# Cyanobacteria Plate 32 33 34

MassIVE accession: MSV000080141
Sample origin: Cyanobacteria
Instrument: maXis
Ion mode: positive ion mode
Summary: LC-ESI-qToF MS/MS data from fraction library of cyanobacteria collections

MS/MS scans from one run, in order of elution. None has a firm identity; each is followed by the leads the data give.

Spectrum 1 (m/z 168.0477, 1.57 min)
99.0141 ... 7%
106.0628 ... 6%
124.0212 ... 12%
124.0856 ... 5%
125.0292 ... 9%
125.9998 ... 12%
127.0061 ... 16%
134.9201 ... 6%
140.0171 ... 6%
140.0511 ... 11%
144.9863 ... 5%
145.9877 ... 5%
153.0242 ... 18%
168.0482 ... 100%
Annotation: Ion formula probably C8H10NOS+. This spectrum alone may not be enough to confirm it.
Peak assignments: 124.0212 C6H6NS+; 125.0292 C6H7NS+•; 125.9998 C5H4NOS+; 140.0171 C6H6NOS+; 153.0242 C7H7NOS+•; 168.0482 precursor
Ranked candidates for C8H9NOS [M+H]+: 2-(2-methylcyclopropyl)-1,3-thiazole-5-carbaldehyde, CC1CC1c1ncc(C=O)s1, p=0.13; 2-(2-methylcyclopropyl)-1,3-thiazole-4-carbaldehyde, CC1CC1c1nc(C=O)cs1, p=0.03; 2-(cyclopropylmethyl)-1,3-thiazole-5-carbaldehyde, O=Cc1cnc(CC2CC2)s1, p=0.03; other, p=0.81

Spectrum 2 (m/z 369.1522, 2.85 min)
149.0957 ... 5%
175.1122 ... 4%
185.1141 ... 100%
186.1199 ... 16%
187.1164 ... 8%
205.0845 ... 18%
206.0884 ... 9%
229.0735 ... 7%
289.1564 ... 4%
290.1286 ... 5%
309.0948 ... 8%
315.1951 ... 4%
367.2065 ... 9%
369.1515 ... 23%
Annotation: Ion formula probably C16H26NaO8+.
Peak assignments: 149.0957 C10H13O+; 175.1122 C12H15O+; 185.1141 C8H18NaO3+; 205.0845 C10H14NaO3+; 309.0948 C13H18NaO7+; 369.1515 precursor
Ranked candidates for C16H26O8 [M+Na]+: bis(acetyloxymethyl) decanedioate, CC(=O)OCOC(=O)CCCCCCCCC(=O)OCOC(C)=O, p=0.10; other, p=0.90

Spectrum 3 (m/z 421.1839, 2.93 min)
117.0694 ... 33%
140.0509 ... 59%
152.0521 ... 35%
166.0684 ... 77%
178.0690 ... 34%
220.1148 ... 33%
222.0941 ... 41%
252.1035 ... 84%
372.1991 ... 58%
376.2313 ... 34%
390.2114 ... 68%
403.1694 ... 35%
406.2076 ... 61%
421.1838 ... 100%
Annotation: Low-mass fragments fit 117.0694 C9H9+.

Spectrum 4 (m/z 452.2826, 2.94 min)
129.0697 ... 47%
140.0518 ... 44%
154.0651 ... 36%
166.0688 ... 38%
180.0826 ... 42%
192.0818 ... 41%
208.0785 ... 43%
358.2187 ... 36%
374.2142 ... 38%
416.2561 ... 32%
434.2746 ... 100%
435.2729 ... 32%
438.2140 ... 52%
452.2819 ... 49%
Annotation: Low-mass fragments fit 129.0697 C10H9+.

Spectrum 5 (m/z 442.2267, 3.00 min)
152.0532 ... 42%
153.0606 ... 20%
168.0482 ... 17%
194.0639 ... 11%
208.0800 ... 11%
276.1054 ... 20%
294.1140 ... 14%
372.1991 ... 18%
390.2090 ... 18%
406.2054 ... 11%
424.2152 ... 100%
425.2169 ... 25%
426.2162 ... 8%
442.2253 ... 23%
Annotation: Ranked ion formulas (unconfirmed): C22H36NO6S+ (score 0.60, explains 84%). Assuming C22H36NO6S+: fragments: 424.2152 C22H34NO5S+, 406.2054 C22H32NO4S+, 294.1140 C15H20NO3S+, 208.0800 C11H14NOS+, 194.0639 C10H12NOS+, 168.0482 C8H10NOS+. Losses from the precursor: H2O to 424.2152, 2 H2O to 406.2054.

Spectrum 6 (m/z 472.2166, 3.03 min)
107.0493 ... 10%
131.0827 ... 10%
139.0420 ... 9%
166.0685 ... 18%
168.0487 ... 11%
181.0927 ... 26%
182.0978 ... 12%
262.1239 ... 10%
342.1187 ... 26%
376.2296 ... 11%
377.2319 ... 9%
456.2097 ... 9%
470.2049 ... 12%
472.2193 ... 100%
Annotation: Not annotated.

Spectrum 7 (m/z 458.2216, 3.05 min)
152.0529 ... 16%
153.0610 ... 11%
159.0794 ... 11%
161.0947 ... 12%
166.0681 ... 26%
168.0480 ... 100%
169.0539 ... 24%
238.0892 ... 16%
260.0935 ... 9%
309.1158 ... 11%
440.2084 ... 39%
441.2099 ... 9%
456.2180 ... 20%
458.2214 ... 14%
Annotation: Ranked ion formulas (unconfirmed): C22H36NO7S+ (score 0.46, explains 82%). Losses from the precursor: H2O to 440.2084.

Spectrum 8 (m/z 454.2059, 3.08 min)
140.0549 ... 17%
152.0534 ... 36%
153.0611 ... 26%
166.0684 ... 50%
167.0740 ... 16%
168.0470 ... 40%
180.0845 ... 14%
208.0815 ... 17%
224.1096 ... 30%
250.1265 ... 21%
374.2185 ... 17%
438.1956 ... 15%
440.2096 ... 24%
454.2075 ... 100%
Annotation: Unassigned.

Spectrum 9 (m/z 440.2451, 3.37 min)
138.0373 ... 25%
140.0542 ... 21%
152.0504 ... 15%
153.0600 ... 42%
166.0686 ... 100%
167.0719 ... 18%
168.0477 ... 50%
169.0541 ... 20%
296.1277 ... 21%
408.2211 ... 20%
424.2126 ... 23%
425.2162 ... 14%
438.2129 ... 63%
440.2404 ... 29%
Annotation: Ion formula probably C23H38NO5S+. This ion alone may not settle the call.
Peak assignments: 138.0373 C7H8NS+; 140.0542 C3H10NO5+; 153.0600 C8H11NS+•; 168.0477 C8H10NOS+; 408.2211 C22H34NO4S+; 424.2126 C22H34NO5S+

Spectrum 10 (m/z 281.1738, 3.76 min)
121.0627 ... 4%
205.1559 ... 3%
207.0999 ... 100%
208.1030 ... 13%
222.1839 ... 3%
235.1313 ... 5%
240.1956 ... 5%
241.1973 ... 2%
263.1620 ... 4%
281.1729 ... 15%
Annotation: Not annotated.

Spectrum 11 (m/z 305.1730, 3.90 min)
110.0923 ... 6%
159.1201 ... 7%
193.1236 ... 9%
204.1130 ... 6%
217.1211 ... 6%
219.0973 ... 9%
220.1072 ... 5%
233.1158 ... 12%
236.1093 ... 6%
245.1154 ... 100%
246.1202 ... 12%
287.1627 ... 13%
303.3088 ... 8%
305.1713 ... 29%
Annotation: Ion formula probably C18H25O4+. This spectrum alone may not be enough to confirm it.
Peak assignments: 217.1211 C14H17O2+; 233.1158 C14H17O3+; 245.1154 C15H17O3+; 287.1627 C18H23O3+; 305.1713 precursor

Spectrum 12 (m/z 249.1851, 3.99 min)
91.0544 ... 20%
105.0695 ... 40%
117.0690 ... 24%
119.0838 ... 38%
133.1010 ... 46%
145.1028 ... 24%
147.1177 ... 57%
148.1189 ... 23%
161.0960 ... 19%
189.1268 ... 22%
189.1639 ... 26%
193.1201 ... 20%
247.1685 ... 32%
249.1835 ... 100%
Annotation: The ion is C16H25O2+.

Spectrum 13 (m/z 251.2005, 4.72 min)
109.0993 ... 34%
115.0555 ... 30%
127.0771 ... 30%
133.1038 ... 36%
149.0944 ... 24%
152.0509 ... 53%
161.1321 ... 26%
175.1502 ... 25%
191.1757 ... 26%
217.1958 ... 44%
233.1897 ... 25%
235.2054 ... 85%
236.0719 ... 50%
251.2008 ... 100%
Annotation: The ion is C16H27O2+.

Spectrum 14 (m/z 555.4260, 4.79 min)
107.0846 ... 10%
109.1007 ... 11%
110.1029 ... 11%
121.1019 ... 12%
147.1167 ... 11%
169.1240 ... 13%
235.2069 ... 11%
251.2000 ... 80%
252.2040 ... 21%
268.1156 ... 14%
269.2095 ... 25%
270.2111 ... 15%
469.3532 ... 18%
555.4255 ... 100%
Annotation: Low-mass fragments fit 147.1167 C11H15+, 121.1019 C9H13+, 109.1007 C8H13+.

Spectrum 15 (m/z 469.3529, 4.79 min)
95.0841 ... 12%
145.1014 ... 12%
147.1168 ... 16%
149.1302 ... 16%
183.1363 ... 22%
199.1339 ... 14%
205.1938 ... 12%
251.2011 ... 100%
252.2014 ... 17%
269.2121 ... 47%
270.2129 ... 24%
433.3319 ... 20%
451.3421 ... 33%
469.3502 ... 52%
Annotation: Ion formula probably C27H49O6+.
Peak assignments: 145.1014 C11H13+; 147.1168 C11H15+; 199.1339 C11H19O3+; 205.1938 C15H25+; 251.2011 C16H27O2+; 269.2121 C16H29O3+; 433.3319 C27H45O4+; 451.3421 C27H47O5+; 469.3502 precursor

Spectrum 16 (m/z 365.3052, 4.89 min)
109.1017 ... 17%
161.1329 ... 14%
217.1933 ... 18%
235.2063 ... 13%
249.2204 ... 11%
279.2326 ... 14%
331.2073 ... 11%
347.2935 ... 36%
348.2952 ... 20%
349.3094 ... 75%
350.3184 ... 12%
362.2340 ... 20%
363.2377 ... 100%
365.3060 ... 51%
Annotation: Likely formula C23H40O3 ([M+H]+, ion C23H41O3+).

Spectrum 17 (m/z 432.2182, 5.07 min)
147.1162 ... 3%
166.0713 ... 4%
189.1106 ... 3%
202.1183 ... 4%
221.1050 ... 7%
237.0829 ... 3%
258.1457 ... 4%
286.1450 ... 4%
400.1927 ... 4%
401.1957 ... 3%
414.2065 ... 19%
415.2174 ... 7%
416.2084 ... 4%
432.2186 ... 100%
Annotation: Losses from the precursor: H2O to 414.2065, CH4O to 400.1927. Low-mass fragments fit 147.1162 C11H15+.

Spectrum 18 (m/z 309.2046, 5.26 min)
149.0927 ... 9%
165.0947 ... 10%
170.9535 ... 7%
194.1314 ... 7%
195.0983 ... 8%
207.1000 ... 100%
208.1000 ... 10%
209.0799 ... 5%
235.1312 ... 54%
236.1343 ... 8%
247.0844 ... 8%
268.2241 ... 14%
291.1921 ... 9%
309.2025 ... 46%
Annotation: Likely formula C16H30O4 ([M+Na]+, ion C16H30NaO4+). A better scan would help confirm this.
Peak assignments: 149.0927 C8H14NaO+; 195.0983 C9H16NaO3+; 207.1000 C10H16NaO3+; 235.1312 C12H20NaO3+; 291.1921 C16H28NaO3+; 309.2025 precursor

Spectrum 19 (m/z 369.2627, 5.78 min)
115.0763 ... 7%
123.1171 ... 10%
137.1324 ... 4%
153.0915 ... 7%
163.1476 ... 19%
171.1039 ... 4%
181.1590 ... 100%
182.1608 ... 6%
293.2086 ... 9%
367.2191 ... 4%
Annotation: Ion formula probably C21H37O5+.
Peak assignments: 115.0763 C6H11O2+; 123.1171 C9H15+; 153.0915 C9H13O2+; 163.1476 C12H19+; 181.1590 C12H21O+
Ranked candidates for C21H38O6 [M+H-H2O]+: CCC(=O)C(C)C(O)C(C)C(=O)OC1C(C)C(C(C)C)OC(O)(CC)C1C, p=0.22; other, p=0.78
